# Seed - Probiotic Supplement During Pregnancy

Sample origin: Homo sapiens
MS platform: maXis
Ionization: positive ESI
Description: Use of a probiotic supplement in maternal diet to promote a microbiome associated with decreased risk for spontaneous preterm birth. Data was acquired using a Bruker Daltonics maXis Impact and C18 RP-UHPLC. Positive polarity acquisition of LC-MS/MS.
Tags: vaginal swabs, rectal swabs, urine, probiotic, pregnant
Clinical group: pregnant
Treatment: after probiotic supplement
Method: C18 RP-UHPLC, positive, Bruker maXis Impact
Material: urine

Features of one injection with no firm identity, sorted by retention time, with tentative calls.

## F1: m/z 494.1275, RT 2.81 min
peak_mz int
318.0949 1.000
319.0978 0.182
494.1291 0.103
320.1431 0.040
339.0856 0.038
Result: Likely formula C20H25NO12 ([M+Na]+, ion C20H25NNaO12+). Likely class: Organooxygen compounds. This ion alone may not settle the call. (p = 0.82).
Peak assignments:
  318.0949 = C14H17NNaO6+ (C6H8O6 lost)
  494.1291 = precursor

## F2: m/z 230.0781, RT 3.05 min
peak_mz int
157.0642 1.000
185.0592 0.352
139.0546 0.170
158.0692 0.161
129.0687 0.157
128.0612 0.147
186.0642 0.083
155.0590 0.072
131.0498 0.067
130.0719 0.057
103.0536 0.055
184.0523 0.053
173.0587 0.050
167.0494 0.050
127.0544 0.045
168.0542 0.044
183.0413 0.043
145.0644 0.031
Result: Tentative composition C11H13NNaO3+. This ion alone may not settle the call. (p = 0.61).
Peak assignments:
  103.0536 = C8H7+ (C3H6NNaO3 lost)
  127.0544 = C10H7+ (CH6NNaO3 lost)
  128.0612 = C10H8+•
  131.0498 = C9H7O+ (C2H6NNaO2 lost)
  139.0546 = C11H7+ (H6NNaO3 lost)
  157.0642 = C11H9O+ (H4NNaO2 lost)
  173.0587 = C11H9O2+ (H4NNaO lost)
  183.0413 = C10H8NaO2+ (CH5NO lost)

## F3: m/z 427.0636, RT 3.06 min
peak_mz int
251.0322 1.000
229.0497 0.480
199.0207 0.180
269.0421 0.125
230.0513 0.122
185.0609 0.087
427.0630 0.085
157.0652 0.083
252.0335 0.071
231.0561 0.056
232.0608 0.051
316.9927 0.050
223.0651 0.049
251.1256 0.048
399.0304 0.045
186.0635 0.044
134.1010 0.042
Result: Tentatively O=C(O)C1OC(Oc2ccc3c(=O)oc4cc(O)ccc4c3c2)C(O)C(O)C1O or a related isomer (C19H16O10, [M+Na]+). (p = 0.51).
Peak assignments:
  157.0652 = C11H9O+
  199.0207 = C6H8NaO6+
  229.0497 = C13H9O4+ (C6H7NaO6 lost)
  251.0322 = C13H8NaO4+ (C6H8O6 lost)
  269.0421 = C13H10NaO5+ (C6H6O5 lost)
  399.0304 = C17H12NaO10+ (C2H4 lost)
  427.0630 = precursor
Ranked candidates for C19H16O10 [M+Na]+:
  urolithin A 8-O-glucuronide, O=C(O)C1OC(Oc2ccc3c(c2)c(=O)oc2cc(O)ccc23)C(O)C(O)C1O: 0.07
  O=C(O)C1OC(Oc2ccc3c(c2)oc(=O)c2cc(O)ccc23)C(O)C(O)C1O: 0.06
  O=C(O)C1OC(Oc2ccc3c(c2)oc(=O)c2ccc(O)cc23)C(O)C(O)C1O: 0.03
  O=C(O)C1OC(Oc2ccc3c(=O)oc4cc(O)ccc4c3c2)C(O)C(O)C1O: 0.03
  something else: 0.81

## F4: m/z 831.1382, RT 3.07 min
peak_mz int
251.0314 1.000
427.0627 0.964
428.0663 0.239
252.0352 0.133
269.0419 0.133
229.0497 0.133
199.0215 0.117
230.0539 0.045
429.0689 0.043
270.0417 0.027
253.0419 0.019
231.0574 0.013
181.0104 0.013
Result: Tentatively O=C(O)C1OC(Oc2ccc3c(=O)oc4cc(O)ccc4c3c2)C(O)C(O)C1O or a related isomer (C19H16O10, [2M+Na]+). This ion alone may not settle the call. (p = 0.51).
Peak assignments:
  199.0215 = C6H8NaO6+
  229.0497 = C13H9O4+
  251.0314 = C13H8NaO4+
  269.0419 = C13H10NaO5+
  427.0627 = C19H16NaO10+

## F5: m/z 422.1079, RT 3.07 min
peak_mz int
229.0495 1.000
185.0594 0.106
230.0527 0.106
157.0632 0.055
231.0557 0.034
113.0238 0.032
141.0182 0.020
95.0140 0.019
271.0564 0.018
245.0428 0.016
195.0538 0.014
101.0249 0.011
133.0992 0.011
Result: Tentatively O=C(O)C1OC(Oc2ccc3c(c2)oc(=O)c2ccc(O)cc23)C(O)C(O)C1O or a related isomer (C19H16O10, [M+NH4]+). (p = 0.52).
Peak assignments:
  185.0594 = C12H9O2+
  229.0495 = C13H9O4+ (C6H11NO6 lost)
Ranked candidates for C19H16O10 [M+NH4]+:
  urolithin A 8-O-glucuronide, O=C(O)C1OC(Oc2ccc3c(c2)c(=O)oc2cc(O)ccc23)C(O)C(O)C1O: 0.10
  O=C(O)C1OC(Oc2ccc3c(c2)oc(=O)c2cc(O)ccc23)C(O)C(O)C1O: 0.04
  O=C(O)C1OC(Oc2ccc3c(c2)oc(=O)c2ccc(O)cc23)C(O)C(O)C1O: 0.04
  something else: 0.82

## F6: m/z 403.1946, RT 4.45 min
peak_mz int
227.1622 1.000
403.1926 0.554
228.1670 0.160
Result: Likely formula C17H32O9 ([M+Na]+, ion C17H32NaO9+). (p = 0.95).
Peak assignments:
  227.1622 = C11H24NaO3+ (C6H8O6 lost)
  403.1926 = precursor
